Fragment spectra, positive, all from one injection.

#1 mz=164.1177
83.0599,16 C4H7N2+ loss of C5H7N; 84.0412,6; 90.9807,6; 96.0841,6; 106.0658,7 C7H8N+ loss of C2H6N2; 119.0101,11; 122.0687,10; 123.0989,6; 124.0520,13; 124.0873,100 C6H10N3+ loss of C3H4; 125.0826,7; 136.0875,5 C7H10N3+ loss of C2H4; 138.1112,9; 147.0920,7 C9H11N2+ loss of NH3; 148.0896,18; 149.0977,8; 164.1211,6
Interpretation: Likely formula C9H13N3 ([M+H]+, ion C9H14N3+). This scan alone may not settle the call. Retention time: 9.8 min.

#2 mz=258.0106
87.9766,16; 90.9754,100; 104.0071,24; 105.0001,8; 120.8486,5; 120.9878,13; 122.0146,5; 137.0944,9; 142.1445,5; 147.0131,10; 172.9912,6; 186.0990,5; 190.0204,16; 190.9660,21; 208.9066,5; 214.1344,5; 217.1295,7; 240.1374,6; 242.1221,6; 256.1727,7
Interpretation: Reads as inorganic or metal-containing ion. This scan alone may not settle the call. Retention time: 9.9 min.

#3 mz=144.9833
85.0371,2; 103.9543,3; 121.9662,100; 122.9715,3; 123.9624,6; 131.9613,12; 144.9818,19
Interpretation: Best ion formula, uncertain: C5H2N2NaS+. This spectrum alone may not be enough to confirm it. Much of the strong signal is not assigned to this ion. Retention time: 9.7 min.

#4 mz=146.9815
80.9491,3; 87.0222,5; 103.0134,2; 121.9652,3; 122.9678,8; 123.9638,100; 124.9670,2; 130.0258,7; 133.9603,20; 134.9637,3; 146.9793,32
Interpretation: Reads as inorganic or metal-containing ion. Retention time: 9.3 min.

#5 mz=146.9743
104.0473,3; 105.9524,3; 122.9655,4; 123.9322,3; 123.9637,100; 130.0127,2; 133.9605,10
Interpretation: Reads as inorganic or metal-containing ion. Retention time: 9.3 min.

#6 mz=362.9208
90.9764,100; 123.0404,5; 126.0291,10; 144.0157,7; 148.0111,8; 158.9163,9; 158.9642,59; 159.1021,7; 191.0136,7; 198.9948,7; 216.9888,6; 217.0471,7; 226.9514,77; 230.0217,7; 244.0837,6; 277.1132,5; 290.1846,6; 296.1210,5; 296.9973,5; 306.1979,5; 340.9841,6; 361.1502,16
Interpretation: Reads as inorganic or metal-containing ion. Retention time: 9.9 min.

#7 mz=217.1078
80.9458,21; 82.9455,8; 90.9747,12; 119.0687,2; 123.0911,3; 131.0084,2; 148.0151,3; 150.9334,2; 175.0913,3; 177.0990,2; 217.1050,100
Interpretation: Reads as inorganic or metal-containing ion. Retention time: 9.9 min.

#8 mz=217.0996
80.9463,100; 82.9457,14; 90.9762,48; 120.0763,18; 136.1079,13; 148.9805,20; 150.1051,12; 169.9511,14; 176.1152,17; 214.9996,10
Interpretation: Reads as inorganic or metal-containing ion. This scan alone may not settle the call. Retention time: 9.7 min.

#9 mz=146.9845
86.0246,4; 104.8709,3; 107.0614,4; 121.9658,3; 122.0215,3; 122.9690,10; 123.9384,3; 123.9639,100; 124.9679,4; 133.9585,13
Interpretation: Reads as inorganic or metal-containing ion. Retention time: 9.7 min.

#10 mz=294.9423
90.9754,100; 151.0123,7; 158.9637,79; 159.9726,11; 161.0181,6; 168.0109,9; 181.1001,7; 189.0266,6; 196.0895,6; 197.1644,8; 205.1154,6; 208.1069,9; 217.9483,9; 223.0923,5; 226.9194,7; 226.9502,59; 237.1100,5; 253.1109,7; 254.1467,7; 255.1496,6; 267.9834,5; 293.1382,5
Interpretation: Reads as salt cluster ion (C4O4F6Na3+). Retention time: 9.4 min.

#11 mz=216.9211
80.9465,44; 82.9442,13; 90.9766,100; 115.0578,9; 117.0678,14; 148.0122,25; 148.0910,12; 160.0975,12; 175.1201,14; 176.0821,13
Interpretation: Best ion formula, uncertain: C5H4Cl3O3+. This scan alone may not settle the call. Retention time: 9.7 min.

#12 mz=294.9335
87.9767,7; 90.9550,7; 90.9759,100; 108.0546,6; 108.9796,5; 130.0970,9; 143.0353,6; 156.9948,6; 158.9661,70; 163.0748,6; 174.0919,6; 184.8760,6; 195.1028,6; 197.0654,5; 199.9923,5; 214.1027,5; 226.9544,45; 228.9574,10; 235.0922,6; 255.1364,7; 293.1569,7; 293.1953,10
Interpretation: Reads as inorganic or metal-containing ion. Retention time: 9.8 min.

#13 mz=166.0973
82.0269,2; 83.0544,2; 84.0458,4; 107.0589,2; 108.0633,2; 109.0737,2; 121.0784,1; 123.0861,2; 123.9842,1; 124.0626,1; 124.0857,73 C6H10N3+ loss of C2H2O; 125.0734,9; 131.9669,2; 149.0908,3; 166.0977,100 C8H12N3O+ (precursor)
Interpretation: Best ion formula, uncertain: C8H12N3O+. This scan alone may not settle the call. Retention time: 9.9 min.
Structure candidates for C8H11N3O [M+H]+, most likely first: CC(=O)Nc1cnc(C)nc1C (in silico) 0.05 | N-(2,5-dimethylpyrimidin-4-yl)acetamide, CC(=O)Nc1nc(C)ncc1C (in silico) 0.04 | N-(4,6-dimethylpyrimidin-2-yl)acetamide, CC(=O)Nc1nc(C)cc(C)n1 0.04 | 1-(4,6-dimethyl-1,3,5-triazin-2-yl)propan-2-one, CC(=O)Cc1nc(C)nc(C)n1 0.04 | none of these 0.83

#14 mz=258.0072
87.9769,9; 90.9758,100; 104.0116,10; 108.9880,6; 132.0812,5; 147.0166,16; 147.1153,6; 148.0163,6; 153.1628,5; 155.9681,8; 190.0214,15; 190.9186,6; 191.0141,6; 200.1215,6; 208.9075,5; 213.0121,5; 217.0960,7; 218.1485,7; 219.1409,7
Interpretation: Reads as inorganic or metal-containing ion. This scan alone may not settle the call. Retention time: 9.6 min.

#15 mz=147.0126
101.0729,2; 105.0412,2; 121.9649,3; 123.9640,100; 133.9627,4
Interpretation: Reads as inorganic or metal-containing ion. Retention time: 9.8 min.

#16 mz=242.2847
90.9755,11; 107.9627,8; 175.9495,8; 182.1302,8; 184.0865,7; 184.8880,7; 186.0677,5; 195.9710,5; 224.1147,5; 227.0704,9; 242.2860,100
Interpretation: Best ion formula, uncertain: C16H36N+. Retention time: 9.7 min.

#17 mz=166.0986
80.9470,1; 82.9506,2; 84.0434,2; 84.0804,1; 107.0486,2; 108.0766,1; 123.0944,4; 124.0863,61 C6H10N3+ loss of C2H2O; 125.0863,7; 126.0793,1; 127.0695,1; 138.0526,1; 148.0934,6; 149.0811,3; 150.0754,3; 166.0980,100 C8H12N3O+ (precursor)
Interpretation: Best ion formula, uncertain: C8H12N3O+. This scan alone may not settle the call. Retention time: 9.5 min.

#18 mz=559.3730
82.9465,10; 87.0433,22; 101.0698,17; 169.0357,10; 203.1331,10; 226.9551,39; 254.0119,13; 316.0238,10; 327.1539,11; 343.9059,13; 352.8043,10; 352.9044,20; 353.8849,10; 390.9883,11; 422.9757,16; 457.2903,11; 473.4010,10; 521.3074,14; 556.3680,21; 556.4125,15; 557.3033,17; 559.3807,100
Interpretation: Small ions: 101.0698 C4H9N2O+, 87.0433 C4H7O2+. No formula scored well. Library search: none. Retention time: 9.4 min.

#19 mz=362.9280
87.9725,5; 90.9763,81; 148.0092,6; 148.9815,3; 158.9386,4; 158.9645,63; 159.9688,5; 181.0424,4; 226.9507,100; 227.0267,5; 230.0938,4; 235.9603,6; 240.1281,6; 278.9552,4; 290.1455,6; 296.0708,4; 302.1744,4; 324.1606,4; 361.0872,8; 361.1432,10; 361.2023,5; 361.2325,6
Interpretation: Reads as inorganic or metal-containing ion. Retention time: 9.9 min.

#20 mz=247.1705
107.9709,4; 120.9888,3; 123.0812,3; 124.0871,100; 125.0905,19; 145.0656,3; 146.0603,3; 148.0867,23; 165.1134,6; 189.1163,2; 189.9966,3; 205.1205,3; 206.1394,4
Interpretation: Best ion formula, uncertain: C16H23O2+. This scan alone may not settle the call. Retention time: 9.3 min.

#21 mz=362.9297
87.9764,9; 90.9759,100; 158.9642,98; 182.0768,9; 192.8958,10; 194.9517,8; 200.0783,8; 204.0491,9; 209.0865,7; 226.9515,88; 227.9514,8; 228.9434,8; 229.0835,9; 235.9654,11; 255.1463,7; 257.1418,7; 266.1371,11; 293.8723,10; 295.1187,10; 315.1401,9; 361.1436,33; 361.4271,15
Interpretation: Reads as inorganic or metal-containing ion. Retention time: 9.4 min.

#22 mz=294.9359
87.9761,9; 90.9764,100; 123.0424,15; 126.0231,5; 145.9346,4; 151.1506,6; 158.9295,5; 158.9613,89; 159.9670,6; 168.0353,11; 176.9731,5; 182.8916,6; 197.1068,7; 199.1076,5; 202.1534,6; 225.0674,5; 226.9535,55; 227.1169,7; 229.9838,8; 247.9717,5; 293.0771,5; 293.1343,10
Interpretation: Reads as inorganic or metal-containing ion. Retention time: 9.4 min.

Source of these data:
Mass spectrometer: impact
This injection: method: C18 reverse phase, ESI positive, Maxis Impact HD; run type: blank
Study: Malawi Legume Study
